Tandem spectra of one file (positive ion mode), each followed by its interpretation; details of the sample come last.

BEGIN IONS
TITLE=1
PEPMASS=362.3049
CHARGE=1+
362.3058 100 C23H40NO2+ precursor
167.0701 73
91.0546 59 C7H7+
270.2422 18 C16H32NO2+ (C7H8 lost)
157.0858 17
254.2474 13 C16H32NO+
249.1842 10 C16H25O2+
111.0806 10 C7H11O+
95.0859 9 C7H11+
168.0734 7
163.1115 7 C11H15O+
136.1118 7 C9H14N+
81.0703 7 C6H9+
109.1014 7 C8H13+
127.1118 6 C8H15O+
272.2580 6 C16H34NO2+ (C7H6 lost)
318.1095 5
121.1012 5 C9H13+
125.0962 5 C8H13O+
85.0652 5 C5H9O+
107.0858 5 C8H11+
93.0702 5 C7H9+
97.0651 4 C6H9O+
256.2626 4 C16H34NO+
271.2455 4
155.1065 4 C9H15O2+
135.1169 4 C10H15+
327.2178 4
139.0753 4 C8H11O2+
92.0580 4
99.0809 3 C6H11O+
133.1010 3
119.0856 3 C9H11+
149.0960 3 C10H13O+
95.0495 3 C6H7O+
109.0649 3 C7H9O+
END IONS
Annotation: Ion formula probably C23H40NO2+. Confidence 0.83. Observed at 3.6 min.

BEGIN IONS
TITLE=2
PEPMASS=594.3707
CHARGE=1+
87.0446 100 C4H7O2+
89.0602 78 C4H9O2+
133.0859 47
113.0600 20 C6H9O2+
131.0702 15 C6H11O3+
177.1121 13 C8H17O4+
197.0807 12 C10H13O4+
90.0636 9
134.0893 9
175.0965 7 C8H15O4+
165.0546 6 C9H9O3+
88.0479 6
181.0492 6 C9H9O4+
95.0496 5 C6H7O+
157.0858 5 C8H13O3+
117.0909 4 C6H13O2+
137.0597 4 C8H9O2+
447.3477 4
219.1227 4
135.0906 3
178.1151 3
91.0641 3
527.3045 3
167.0697 2
103.0392 2
327.1982 2
184.0726 2
97.0650 2
151.0390 2
283.1731 2
249.1105 2
103.0758 2
201.1117 2
END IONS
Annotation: Likely formula C25H52O14 ([M+NH4]+, ion C25H56NO14+). Confidence 0.78. Observed at 2.5 min.

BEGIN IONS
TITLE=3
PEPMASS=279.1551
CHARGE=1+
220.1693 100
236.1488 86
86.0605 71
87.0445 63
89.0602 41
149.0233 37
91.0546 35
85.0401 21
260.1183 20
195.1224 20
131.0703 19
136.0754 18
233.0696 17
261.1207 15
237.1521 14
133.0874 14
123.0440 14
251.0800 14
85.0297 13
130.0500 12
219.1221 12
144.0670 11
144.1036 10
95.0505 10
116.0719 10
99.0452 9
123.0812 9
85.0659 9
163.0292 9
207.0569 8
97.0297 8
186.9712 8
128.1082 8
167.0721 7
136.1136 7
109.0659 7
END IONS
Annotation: Neutral losses: HNCO to 236.1488. Small ions: 130.0500 C5H8NO3+, 123.0812 C8H11O+, 89.0602 C4H9O2+, 87.0445 C4H7O2+, 86.0605 C4H8NO+, 85.0401 C3H5N2O+. No confident formula. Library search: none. Observed at 0.7 min.

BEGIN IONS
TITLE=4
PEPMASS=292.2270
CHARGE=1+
292.2266 100 C18H30NO2+ precursor
91.0546 47 C7H7+
200.1642 27 C11H22NO2+ (C7H8 lost)
99.0444 7 C5H7O2+
127.1117 7 C8H15O+
125.0961 4 C8H13O+
155.1065 4 C9H15O2+
147.1166 4 C11H15+
92.0579 4
107.0858 4 C8H11+
201.1675 4
153.0909 3 C9H13O2+
123.0805 3 C8H11O+
119.0856 3 C9H11+
95.0859 3 C7H11+
133.1011 3
109.1014 3 C8H13+
135.1167 3 C10H15+
109.0650 3 C7H9O+
135.0804 3 C9H11O+
93.0703 3 C7H9+
149.0959 3 C10H13O+
275.2000 3 C18H27O2+ (NH3 lost)
175.1478 2 C13H19+
81.0704 2 C6H9+
85.0652 2 C5H9O+
189.1272 2 C13H17O+
105.0701 2 C8H9+
171.1165 2
165.1273 2
159.1165 2
121.1013 2
257.1901 2
137.0960 2
99.0808 2
131.0854 2
END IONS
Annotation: Likely formula C18H30NO2 ([M]+, ion C18H30NO2+). Confidence 0.85. Observed at 3.0 min.
Ranked candidates for C18H30NO2 [M]+: 21% C[N+](C)(CCCCCCCCC(=O)O)Cc1ccccc1 (in silico) | 79% not listed

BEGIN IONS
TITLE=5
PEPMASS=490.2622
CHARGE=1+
87.0446 100 C4H7O2+
265.1431 92 C15H21O4+
89.0602 51 C4H9O2+
133.0860 35
181.0885 27 C13H11N+•
113.0599 18 C6H9O2+
266.1465 18
247.1326 18 C15H19O3+
131.0704 17 C6H11O3+
129.0547 17 C6H9O3+
193.0859 10 C11H13O3+
181.0499 9 C9H9O4+
177.1122 9 C8H17O4+
95.0496 9 C6H7O+
311.1263 8
175.0987 7
85.0298 7
111.0443 7 C6H7O2+
103.0393 7 C4H7O3+
157.0878 6
265.1165 5
447.3457 5
205.0504 5 C11H9O4+
217.1258 4
117.0925 4
173.0832 4
187.1142 4
235.1368 4
151.0410 4
439.2614 4
293.1210 4
199.1144 4
175.0782 4
123.0455 4
329.1441 4
208.0998 3
END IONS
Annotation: Ion formula probably C23H40NO10+. Confidence 0.81. Observed at 2.2 min.

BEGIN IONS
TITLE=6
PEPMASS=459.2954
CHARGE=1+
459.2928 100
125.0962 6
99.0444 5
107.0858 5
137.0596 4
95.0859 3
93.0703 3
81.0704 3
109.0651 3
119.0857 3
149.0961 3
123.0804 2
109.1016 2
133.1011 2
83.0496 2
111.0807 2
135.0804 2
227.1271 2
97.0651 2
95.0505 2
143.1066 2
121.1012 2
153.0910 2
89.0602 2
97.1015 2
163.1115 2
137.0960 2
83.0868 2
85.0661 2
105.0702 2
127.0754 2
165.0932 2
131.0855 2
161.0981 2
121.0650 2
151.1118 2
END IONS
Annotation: Candidate ion formulas, none certain: C24H43O8+, score 0.75. The first would be C24H42O8 as [M+H]+. Assuming C24H43O8+: main product ions: 227.1271 C12H19O4+, 163.1115 C11H15O+, 153.0910 C9H13O2+, 151.1118 C10H15O+, 149.0961 C10H13O+, 143.1066 C8H15O2+, 137.0960 C9H13O+, 137.0596 C8H9O2+, 135.0804 C9H11O+, 131.0855 C10H11+, 127.0754 C7H11O2+, 125.0962 C8H13O+, 123.0804 C8H11O+, 121.1012 C9H13+, 121.0650 C8H9O+, 119.0857 C9H11+, 111.0807 C7H11O+, 109.1016 C8H13+, 109.0651 C7H9O+, 107.0858 C8H11+, 105.0702 C8H9+, 99.0444 C5H7O2+, 97.1015 C7H13+, 97.0651 C6H9O+, 95.0859 C7H11+, 93.0703 C7H9+, 89.0602 C4H9O2+, 83.0496 C5H7O+, 81.0704 C6H9+. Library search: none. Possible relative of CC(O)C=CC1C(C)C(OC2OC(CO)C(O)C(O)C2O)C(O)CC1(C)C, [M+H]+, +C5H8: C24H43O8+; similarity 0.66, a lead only. Observed at 4.0 min.

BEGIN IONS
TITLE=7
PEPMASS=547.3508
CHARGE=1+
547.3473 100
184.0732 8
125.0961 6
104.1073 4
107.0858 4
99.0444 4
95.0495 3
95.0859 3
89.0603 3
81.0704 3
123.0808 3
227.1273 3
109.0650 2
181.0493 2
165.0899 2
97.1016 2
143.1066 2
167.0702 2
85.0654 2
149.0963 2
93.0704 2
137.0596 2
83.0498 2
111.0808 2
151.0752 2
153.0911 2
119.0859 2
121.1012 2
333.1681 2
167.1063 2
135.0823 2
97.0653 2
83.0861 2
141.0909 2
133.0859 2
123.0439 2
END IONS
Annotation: Small ions: 123.0808 C8H11O+, 121.1012 C9H13+, 119.0859 C9H11+, 111.0808 C7H11O+, 109.0650 C7H9O+, 107.0858 C8H11+, 104.1073 C5H14NO+, 99.0444 C5H7O2+, 97.1016 C7H13+, 97.0653 C6H9O+, 95.0859 C7H11+, 95.0495 C6H7O+, 93.0704 C7H9+, 89.0603 C4H9O2+, 85.0654 C5H9O+, 83.0861 C6H11+, 83.0498 C5H7O+, 81.0704 C6H9+. Candidate ion formulas, none certain: C27H52N2O7P+, score 0.14. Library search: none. Observed at 4.0 min.

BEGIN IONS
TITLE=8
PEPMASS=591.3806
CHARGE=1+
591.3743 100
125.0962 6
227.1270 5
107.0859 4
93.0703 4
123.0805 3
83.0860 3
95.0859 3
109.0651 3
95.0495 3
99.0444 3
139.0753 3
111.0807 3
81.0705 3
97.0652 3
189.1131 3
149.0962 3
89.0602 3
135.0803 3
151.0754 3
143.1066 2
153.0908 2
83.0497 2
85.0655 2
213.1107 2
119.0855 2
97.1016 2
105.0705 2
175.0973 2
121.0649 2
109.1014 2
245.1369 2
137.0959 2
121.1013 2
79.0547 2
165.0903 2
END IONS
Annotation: Small ions: 121.1013 C9H13+, 119.0855 C9H11+, 111.0807 C7H11O+, 109.1014 C8H13+, 109.0651 C7H9O+, 107.0859 C8H11+, 105.0705 C8H9+, 99.0444 C5H7O2+, 97.1016 C7H13+, 97.0652 C6H9O+, 95.0859 C7H11+, 95.0495 C6H7O+, 93.0703 C7H9+, 89.0602 C4H9O2+, 85.0655 C5H9O+, 83.0860 C6H11+, 83.0497 C5H7O+, 81.0705 C6H9+, 79.0547 C6H7+. No confident formula. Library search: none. Observed at 4.0 min.

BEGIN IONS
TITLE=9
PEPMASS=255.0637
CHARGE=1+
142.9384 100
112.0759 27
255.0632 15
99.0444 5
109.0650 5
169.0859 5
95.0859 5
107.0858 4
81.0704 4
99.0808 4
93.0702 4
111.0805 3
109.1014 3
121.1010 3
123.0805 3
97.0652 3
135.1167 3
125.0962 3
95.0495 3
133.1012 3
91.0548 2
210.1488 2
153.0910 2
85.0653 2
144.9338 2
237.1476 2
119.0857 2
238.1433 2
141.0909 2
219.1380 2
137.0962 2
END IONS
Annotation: Small ions: 112.0759 C6H10NO+, 99.0444 C5H7O2+. No confident formula. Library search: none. Observed at 3.4 min.

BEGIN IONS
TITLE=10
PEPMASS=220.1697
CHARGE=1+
220.1693 100 C14H22NO+ precursor
91.0547 94 C7H7+
87.0446 24
128.1071 22 C7H14NO+ (C7H8 lost)
85.0653 16 C5H9O+
92.0580 6
136.1122 5 C9H14N+ (C5H8O lost)
84.0813 5 C5H10N+
88.0479 4
167.1068 4
161.0962 4
114.1278 3
193.0855 3
175.0752 3
179.0694 3
97.0652 2
109.0652 2
90.9772 2
107.0856 2
99.0445 2
130.1225 2
147.0804 2
139.0750 2
171.1250 2
163.0750 2
119.0858 2
137.0597 2
93.0704 2
97.0288 2
END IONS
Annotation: Likely formula C14H21NO ([M+H]+, ion C14H22NO+). This scan alone may not settle the call. Confidence 0.85. Observed at 1.4 min.
Ranked candidates for C14H21NO [M+H]+: 14% Zylofuramine, CCNC(Cc1ccccc1)C1CCCO1 | 86% not listed

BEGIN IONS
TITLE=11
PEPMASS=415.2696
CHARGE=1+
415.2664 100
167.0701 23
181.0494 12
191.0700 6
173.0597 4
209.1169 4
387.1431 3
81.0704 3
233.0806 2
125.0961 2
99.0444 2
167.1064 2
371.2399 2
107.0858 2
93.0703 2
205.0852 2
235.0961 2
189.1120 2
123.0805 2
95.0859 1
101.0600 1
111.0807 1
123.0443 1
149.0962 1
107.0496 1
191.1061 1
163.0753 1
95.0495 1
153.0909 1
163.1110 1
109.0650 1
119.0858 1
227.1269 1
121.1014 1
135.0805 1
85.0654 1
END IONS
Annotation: Small ions: 123.0443 C7H7O2+, 111.0807 C7H11O+, 107.0858 C8H11+, 107.0496 C7H7O+, 101.0600 C5H9O2+, 99.0444 C5H7O2+, 95.0859 C7H11+, 95.0495 C6H7O+, 93.0703 C7H9+, 81.0704 C6H9+. No confident formula. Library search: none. Observed at 3.9 min.

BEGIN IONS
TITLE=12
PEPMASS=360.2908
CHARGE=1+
360.2900 100 C23H38NO2+ precursor
91.0547 60 C7H7+
268.2267 25 C16H30NO2+ (C7H8 lost)
109.1014 12 C8H13+
95.0859 12 C7H11+
97.0652 11 C6H9O+
125.0961 9 C8H13O+
81.0704 9 C6H9+
87.0446 9 C4H7O2+
167.0701 9
155.1065 8 C9H15O2+
107.0857 8 C8H11+
270.2425 8 C16H32NO2+ (C7H6 lost)
93.0702 8 C7H9+
225.1849 7 C14H25O2+
99.0807 7 C6H11O+
209.1896 6 C14H25O+
121.1013 6 C9H13+
269.2299 6
83.0860 6 C6H11+
227.2002 6 C14H27O2+
111.0806 6 C7H11O+
85.0653 6 C5H9O+
113.0963 6 C7H13O+
119.0857 6 C9H11+
99.0445 5 C5H7O2+
127.1118 5 C8H15O+
123.0806 4 C8H11O+
137.0958 4 C9H13O+
136.1122 4 C9H14N+
133.1011 4
326.3053 4
123.1167 4 C9H15+
145.1009 4 C11H13+
109.0651 4 C7H9O+
97.1015 4 C7H13+
END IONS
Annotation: Likely formula C23H38NO2 ([M]+, ion C23H38NO2+). Confidence 0.74. Observed at 4.1 min.

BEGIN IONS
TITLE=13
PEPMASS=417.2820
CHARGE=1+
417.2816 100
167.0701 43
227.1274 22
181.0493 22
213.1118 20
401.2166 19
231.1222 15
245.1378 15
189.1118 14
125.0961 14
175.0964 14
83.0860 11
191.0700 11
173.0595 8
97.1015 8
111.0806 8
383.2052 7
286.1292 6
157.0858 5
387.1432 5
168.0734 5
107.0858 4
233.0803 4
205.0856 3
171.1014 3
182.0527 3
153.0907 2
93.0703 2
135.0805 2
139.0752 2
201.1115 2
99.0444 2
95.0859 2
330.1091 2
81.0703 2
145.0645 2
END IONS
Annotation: Small ions: 107.0858 C8H11+, 99.0444 C5H7O2+, 97.1015 C7H13+, 95.0859 C7H11+, 93.0703 C7H9+, 83.0860 C6H11+. No confident formula. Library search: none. Observed at 3.8 min.

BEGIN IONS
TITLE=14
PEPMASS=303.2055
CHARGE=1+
152.1069 100 C9H14NO+
91.0547 30 C7H7+
151.0389 19
102.0917 13 C5H12NO+
153.1105 11
123.0442 7 C7H7O2+
147.0439 4 C9H7O2+
139.0387 4
165.0542 3
123.1169 3
92.0580 3
137.0595 2
152.0425 2
103.0951 2
END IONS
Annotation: Ion formula probably C18H27N2O2+. Confidence 0.80. Observed at 0.8 min.

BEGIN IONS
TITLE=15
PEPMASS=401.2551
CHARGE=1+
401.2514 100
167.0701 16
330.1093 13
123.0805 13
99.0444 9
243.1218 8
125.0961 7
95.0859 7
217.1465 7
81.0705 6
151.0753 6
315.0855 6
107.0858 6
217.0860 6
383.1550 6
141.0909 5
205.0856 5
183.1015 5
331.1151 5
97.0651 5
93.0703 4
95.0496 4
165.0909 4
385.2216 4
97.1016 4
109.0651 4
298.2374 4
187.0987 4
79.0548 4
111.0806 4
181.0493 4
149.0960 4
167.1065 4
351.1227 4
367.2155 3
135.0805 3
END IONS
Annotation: Small ions: 111.0806 C7H11O+, 109.0651 C7H9O+, 107.0858 C8H11+, 99.0444 C5H7O2+, 97.1016 C7H13+, 97.0651 C6H9O+, 95.0859 C7H11+, 95.0496 C6H7O+, 93.0703 C7H9+, 81.0705 C6H9+, 79.0548 C6H7+. No confident formula. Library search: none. Observed at 3.5 min.

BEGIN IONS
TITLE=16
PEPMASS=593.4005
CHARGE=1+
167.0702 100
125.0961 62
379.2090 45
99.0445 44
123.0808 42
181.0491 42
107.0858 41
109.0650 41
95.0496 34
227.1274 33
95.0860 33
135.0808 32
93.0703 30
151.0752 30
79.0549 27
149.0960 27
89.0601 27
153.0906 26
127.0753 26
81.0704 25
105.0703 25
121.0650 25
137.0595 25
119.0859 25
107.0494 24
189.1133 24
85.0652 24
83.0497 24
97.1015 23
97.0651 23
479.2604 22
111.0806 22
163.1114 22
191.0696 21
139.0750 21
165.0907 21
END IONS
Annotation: Small ions: 135.0808 C9H11O+, 123.0808 C8H11O+, 121.0650 C8H9O+, 119.0859 C9H11+, 111.0806 C7H11O+, 109.0650 C7H9O+, 107.0858 C8H11+, 107.0494 C7H7O+, 105.0703 C8H9+, 99.0445 C5H7O2+, 97.1015 C7H13+, 97.0651 C6H9O+, 95.0860 C7H11+, 95.0496 C6H7O+, 93.0703 C7H9+, 89.0601 C4H9O2+, 85.0652 C5H9O+, 83.0497 C5H7O+, 81.0704 C6H9+, 79.0549 C6H7+. Candidate ion formulas, none certain: C29H57N2O10+, score 0.21. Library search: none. Observed at 4.0 min.

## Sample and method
Listed for the study as a whole: Homo sapiens, environmental samples
Acquired on: Orbitrap (Q-Exactive)
Study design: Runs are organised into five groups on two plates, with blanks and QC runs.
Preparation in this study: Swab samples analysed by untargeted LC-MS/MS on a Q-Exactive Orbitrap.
Material: swab
Accession: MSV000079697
